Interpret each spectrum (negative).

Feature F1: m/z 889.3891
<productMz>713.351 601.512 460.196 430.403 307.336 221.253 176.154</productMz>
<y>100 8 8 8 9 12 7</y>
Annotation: Tentative composition C42H65O18S-. This scan alone may not settle the call. Estimated probability 0.69.
Peak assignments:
  307.336 C22H43-

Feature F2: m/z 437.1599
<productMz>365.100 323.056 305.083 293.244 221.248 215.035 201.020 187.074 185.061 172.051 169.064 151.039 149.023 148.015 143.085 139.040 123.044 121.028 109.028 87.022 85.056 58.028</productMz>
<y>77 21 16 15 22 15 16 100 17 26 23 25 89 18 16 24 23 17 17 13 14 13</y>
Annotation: Likely formula C25H26O7 ([M-H]-, ion C25H25O7-). Estimated probability 0.95.
Peak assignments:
  365.100 C21H17O6- (C4H8O lost)
  323.056 C18H11O6-
  215.035 C12H7O4-
  185.061 C12H9O2-
  172.051 C11H8O2-•
  169.064 C12H9O-
  151.039 C8H7O3-
  149.023 C8H5O3-
  143.085 C11H11-
  139.040 C7H7O3-
  123.044 C7H7O2-
  121.028 C7H5O2-

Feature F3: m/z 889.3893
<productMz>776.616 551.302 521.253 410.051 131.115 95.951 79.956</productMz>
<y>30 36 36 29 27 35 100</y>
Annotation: Tentative composition C42H65O18S-. This scan alone may not settle the call. Some main peaks are unassigned, so the spectrum may be mixed.

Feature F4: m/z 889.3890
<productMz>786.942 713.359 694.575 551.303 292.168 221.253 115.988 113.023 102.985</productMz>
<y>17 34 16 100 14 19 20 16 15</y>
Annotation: Tentative composition C42H65O18S-. This scan alone may not settle the call. Estimated probability 0.70.
Peak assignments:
  292.168 C17H24O4-•
  102.985 C3H3O2S-

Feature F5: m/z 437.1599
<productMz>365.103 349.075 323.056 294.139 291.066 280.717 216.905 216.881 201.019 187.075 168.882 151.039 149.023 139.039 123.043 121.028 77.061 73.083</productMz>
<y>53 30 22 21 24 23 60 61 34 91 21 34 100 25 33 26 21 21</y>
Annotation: Likely formula C25H26O7 ([M-H]-, ion C25H25O7-). This scan alone may not settle the call. Estimated probability 0.93.
Peak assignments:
  365.103 C21H17O6- (C4H8O lost)
  323.056 C18H11O6-
  294.139 C23H18-•
  291.066 C18H11O4-
  187.075 C12H11O2-
  151.039 C8H7O3-
  149.023 C8H5O3-
  139.039 C7H7O3-
  121.028 C7H5O2-
  77.061 C3H9O2-
Chance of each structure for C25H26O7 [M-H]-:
  CC(C)=CCc1c2c(c3occ(-c4ccc(O)c(O)c4)c(=O)c3c1O)CC(O)C(C)(C)O2 0.17
  millewanin G, C=C(C)C(O)Cc1c(O)c(CC=C(C)C)c2occ(-c3ccc(O)c(O)c3)c(=O)c2c1O 0.03
  none of these 0.80

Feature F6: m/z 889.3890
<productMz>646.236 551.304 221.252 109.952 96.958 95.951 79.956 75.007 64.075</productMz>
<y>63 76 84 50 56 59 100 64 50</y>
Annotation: Tentative composition C42H65O18S-. This scan alone may not settle the call. Some main peaks are unassigned, so the spectrum may be mixed.

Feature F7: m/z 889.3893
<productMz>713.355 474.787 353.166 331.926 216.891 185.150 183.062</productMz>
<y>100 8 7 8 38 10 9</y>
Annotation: Tentative composition C42H65O18S-. This scan alone may not settle the call. Estimated probability 0.70.
Peak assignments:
  713.355 C36H57O12S-

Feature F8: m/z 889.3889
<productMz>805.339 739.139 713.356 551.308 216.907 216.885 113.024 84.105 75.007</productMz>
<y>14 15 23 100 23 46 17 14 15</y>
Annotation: Tentative composition C42H65O18S-.

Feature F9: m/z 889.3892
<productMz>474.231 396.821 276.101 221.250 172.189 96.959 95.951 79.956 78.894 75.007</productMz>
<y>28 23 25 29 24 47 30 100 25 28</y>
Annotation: Tentative composition C42H65O18S-. This scan alone may not settle the call. Estimated probability 0.70.
Peak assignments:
  96.959 HO4S-

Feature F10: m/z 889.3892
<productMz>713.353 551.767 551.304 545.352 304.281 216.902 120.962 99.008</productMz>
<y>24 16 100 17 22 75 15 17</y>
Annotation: Tentative composition C42H65O18S-. This scan alone may not settle the call. Estimated probability 0.70.
Peak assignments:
  713.353 C36H57O12S-
  99.008 C4H3O3-

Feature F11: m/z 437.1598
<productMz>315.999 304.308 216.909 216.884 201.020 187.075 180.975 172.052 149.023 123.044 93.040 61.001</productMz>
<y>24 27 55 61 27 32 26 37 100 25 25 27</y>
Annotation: Composition C25H25O7-; not identified further. This scan alone may not settle the call. Some main peaks are unassigned, so the spectrum may be mixed.

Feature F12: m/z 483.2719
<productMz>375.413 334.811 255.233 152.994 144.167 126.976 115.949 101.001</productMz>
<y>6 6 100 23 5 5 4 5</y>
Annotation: Likely the lipid LPG 16:0 (C22H45O9P, [M-H]-). Estimated probability 0.72.
Peak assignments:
  255.233 C16H31O2-
  152.994 C3H6O5P-
  101.001 H6O4P-

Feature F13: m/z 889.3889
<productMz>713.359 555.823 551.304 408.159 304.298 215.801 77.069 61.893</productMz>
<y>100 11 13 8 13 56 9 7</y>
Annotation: Tentative composition C42H65O18S-.

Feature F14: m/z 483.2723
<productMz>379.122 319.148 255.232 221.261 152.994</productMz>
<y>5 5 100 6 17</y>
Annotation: Likely the lipid LPG 16:0 (C22H45O9P, [M-H]-). Estimated probability 0.79.
Peak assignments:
  255.232 C16H31O2-

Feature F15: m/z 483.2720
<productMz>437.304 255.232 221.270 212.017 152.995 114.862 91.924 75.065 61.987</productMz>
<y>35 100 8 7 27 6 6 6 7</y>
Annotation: A weak lead: LPG 16:0, C22H45O9P, [M-H]-. This scan alone may not settle the call. Estimated probability 0.60.
Peak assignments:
  255.232 C16H31O2-
  152.995 C3H6O5P-
